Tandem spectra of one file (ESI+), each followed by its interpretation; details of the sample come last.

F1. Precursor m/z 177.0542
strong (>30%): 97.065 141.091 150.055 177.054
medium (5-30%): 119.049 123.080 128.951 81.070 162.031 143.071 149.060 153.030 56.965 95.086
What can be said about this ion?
Probably not a sample metabolite as such: calcium adduct ion, CaC4H13N2O3+. Observed at 0.7 min.

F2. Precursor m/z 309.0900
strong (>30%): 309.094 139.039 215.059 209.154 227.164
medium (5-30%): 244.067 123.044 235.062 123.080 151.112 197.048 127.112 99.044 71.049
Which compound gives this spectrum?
Small ions: 71.049 C4H7O+. Observed at 1.1 min.

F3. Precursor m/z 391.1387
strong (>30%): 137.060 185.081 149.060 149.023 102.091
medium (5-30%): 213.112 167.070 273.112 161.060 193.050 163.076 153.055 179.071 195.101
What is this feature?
Probably not a sample metabolite as such: calcium adduct ion, CaC14H27N2O8+. Observed at 1.6 min.

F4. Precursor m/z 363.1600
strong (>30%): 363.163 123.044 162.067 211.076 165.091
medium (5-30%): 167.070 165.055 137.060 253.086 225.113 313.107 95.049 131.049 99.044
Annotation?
Probably not a sample metabolite as such: calcium adduct ion, CaC16H32O4Cl+. Observed at 1.7 min.

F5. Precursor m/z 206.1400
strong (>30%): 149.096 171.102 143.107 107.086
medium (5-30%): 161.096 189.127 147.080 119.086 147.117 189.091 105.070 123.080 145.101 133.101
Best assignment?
Tentative composition C9H20NO4+. This ion alone may not settle the call. Some main peaks are unassigned, so the spectrum may be mixed. Observed at 1.7 min.

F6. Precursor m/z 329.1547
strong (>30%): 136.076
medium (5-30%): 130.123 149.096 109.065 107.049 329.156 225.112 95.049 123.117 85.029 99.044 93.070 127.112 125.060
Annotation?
Tentative composition C14H26NaO7+. This ion alone may not settle the call. Some main peaks are unassigned, so the spectrum may be mixed. Observed at 1.7 min.

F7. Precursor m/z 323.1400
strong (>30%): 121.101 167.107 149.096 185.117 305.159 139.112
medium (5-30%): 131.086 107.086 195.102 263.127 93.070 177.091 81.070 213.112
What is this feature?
Formula candidates: C17H24O4P+ 0.09. Small ions: 131.086 C10H11+, 107.086 C8H11+, 93.070 C7H9+, 81.070 C6H9+. Observed at 1.9 min.

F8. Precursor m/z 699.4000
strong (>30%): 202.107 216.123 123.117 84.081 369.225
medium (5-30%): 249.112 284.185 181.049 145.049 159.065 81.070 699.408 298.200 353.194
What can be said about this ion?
Small ions: 123.117 C9H15+, 84.081 C5H10N+, 81.070 C6H9+. Observed at 2.0 min.

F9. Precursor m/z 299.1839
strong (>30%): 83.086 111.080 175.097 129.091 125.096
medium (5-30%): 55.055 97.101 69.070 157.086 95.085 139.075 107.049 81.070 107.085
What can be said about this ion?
Tentative composition C16H27O5+. Observed at 3.1 min.
Peaks: 55.055 C4H7+; 69.070 C5H9+; 81.070 C6H9+; 83.086 C6H11+; 95.085 C7H11+; 97.101 C7H13+; 107.049 C7H7O+; 107.085 C8H11+; 111.080 C7H11O+; 129.091 C7H13O2+; 139.075 C8H11O2+; 157.086 C8H13O3+; 175.097 C8H15O4+

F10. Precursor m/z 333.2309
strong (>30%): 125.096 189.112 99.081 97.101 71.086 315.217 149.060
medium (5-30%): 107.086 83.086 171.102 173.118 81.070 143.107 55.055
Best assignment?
Small ions: 107.086 C8H11+, 97.101 C7H13+, 83.086 C6H11+, 81.070 C6H9+, 71.086 C5H11+, 55.055 C4H7+. Observed at 3.6 min.

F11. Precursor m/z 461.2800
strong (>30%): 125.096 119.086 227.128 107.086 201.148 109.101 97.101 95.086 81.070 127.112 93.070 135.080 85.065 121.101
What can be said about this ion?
Formula candidates: C27H42O4P+ 0.09. Small ions: 119.086 C9H11+, 109.101 C8H13+, 107.086 C8H11+, 97.101 C7H13+, 95.086 C7H11+, 93.070 C7H9+, 81.070 C6H9+. Observed at 3.7 min.

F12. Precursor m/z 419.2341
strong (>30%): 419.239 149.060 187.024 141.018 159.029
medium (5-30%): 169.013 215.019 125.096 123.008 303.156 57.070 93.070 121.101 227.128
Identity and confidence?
Small ions: 93.070 C7H9+, 57.070 C4H9+. Observed at 3.8 min.

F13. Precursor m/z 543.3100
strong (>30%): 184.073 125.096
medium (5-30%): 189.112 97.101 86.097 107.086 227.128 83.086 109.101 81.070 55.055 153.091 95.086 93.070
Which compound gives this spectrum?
Formula candidates: C27H47N2O7S+ 0.56. If C27H47N2O7S+: main product ions: 227.128 C12H19O4+, 189.112 C9H17O4+, 153.091 C9H13O2+, 109.101 C8H13+, 107.086 C8H11+, 97.101 C7H13+, 95.086 C7H11+, 93.070 C7H9+, 86.097 C5H12N+, 83.086 C6H11+, 81.070 C6H9+, 55.055 C4H7+. Observed at 3.8 min.

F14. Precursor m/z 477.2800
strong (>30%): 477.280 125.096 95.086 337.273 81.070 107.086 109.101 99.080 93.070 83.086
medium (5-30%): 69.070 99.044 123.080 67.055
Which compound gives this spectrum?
Formula candidates: C22H41N2O9+ 0.16. Small ions: 109.101 C8H13+, 107.086 C8H11+, 95.086 C7H11+, 93.070 C7H9+, 83.086 C6H11+, 81.070 C6H9+, 69.070 C5H9+, 67.055 C5H7+. Observed at 3.9 min.

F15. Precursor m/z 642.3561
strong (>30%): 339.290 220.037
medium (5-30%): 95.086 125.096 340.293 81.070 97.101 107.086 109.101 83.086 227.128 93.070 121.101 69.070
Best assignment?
Small ions: 109.101 C8H13+, 107.086 C8H11+, 97.101 C7H13+, 95.086 C7H11+, 93.070 C7H9+, 83.086 C6H11+, 81.070 C6H9+, 69.070 C5H9+. Observed at 3.9 min.

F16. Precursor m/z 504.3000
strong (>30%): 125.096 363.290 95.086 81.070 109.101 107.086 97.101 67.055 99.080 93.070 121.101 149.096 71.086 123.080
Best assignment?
Formula candidates: C25H48NO5P2+ 0.16; C25H46NO7S+ 0.13. Small ions: 109.101 C8H13+, 107.086 C8H11+, 97.101 C7H13+, 95.086 C7H11+, 93.070 C7H9+, 81.070 C6H9+, 71.086 C5H11+, 67.055 C5H7+. Observed at 4.0 min.

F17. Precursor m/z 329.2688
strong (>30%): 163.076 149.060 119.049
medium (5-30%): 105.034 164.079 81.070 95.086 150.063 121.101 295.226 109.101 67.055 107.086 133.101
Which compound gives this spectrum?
Tentative composition C19H37O4+. The call may need more than this one scan. Observed at 4.0 min.

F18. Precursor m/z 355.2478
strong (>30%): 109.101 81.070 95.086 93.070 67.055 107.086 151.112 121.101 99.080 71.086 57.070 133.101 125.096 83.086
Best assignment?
C20H35O5+; most likely C20H34O5 as [M+H]+. No structure assigned. Observed at 4.1 min.
Peaks: 57.070 C4H9+; 67.055 C5H7+; 71.086 C5H11+; 81.070 C6H9+; 83.086 C6H11+; 93.070 C7H9+; 95.086 C7H11+; 99.080 C6H11O+; 107.086 C8H11+; 109.101 C8H13+; 151.112 C10H15O+

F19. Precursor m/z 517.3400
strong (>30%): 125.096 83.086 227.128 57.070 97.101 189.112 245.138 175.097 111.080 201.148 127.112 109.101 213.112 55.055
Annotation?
Tentative composition C27H49O9+. Observed at 4.2 min.
Peaks: 55.055 C4H7+; 57.070 C4H9+; 83.086 C6H11+; 97.101 C7H13+; 109.101 C8H13+; 111.080 C7H11O+; 127.112 C8H15O+; 175.097 C8H15O4+; 189.112 C9H17O4+; 201.148 C11H21O3+; 213.112 C11H17O4+; 227.128 C12H19O4+; 245.138 C12H21O5+

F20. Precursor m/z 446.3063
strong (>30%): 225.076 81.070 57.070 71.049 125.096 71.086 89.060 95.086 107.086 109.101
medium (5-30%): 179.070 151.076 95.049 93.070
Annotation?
Small ions: 109.101 C8H13+, 107.086 C8H11+, 95.086 C7H11+, 93.070 C7H9+, 89.060 C4H9O2+, 81.070 C6H9+, 71.086 C5H11+, 71.049 C4H7O+, 57.070 C4H9+. Observed at 4.9 min.

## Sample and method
Organism or sample type: Homo sapiens
Mass spectrometer: Q Exactive
Study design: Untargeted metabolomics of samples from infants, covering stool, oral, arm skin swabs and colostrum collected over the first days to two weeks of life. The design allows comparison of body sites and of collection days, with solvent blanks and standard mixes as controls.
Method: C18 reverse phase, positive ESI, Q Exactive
Material: oral cavity swab
Extract: ethanol-water (9:1)
Time: day 8
